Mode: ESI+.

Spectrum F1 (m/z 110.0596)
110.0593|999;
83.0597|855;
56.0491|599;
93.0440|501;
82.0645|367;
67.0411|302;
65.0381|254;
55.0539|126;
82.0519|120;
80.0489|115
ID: Ion formula C6H8NO+; adduct and structure open. Observed at 70 s.
Fragment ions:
  m/z 55.0539 C4H7+ loss of C2HNO
  m/z 56.0491 C3H6N+ loss of C3H2O
  m/z 65.0381 C5H5+ loss of CH3NO
  m/z 80.0489 C5H6N+ loss of CH2O
  m/z 82.0645 C5H8N+ loss of CO
  m/z 110.0593 precursor

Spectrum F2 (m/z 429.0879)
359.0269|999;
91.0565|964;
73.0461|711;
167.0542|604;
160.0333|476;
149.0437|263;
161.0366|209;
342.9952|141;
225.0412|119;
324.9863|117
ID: Likely siloxane background ion. Observed at 70 s.

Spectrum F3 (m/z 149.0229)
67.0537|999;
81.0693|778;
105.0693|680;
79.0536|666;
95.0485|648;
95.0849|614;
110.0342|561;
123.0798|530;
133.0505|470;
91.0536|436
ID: Best ion formula, uncertain: C8H5O3+. This scan alone may not settle the call. Much of the strong signal is not assigned to this ion. Observed at 72 s.

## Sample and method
Organism: Homo sapiens
Acquired on: Orbitrap Fusion Lumos
Run details: group: suite 2 material C; extract: cold ethanol protein precipitation; method: C18 HSS T3, positive mode; material: plasma (NIST RM 8231 suite)
Study: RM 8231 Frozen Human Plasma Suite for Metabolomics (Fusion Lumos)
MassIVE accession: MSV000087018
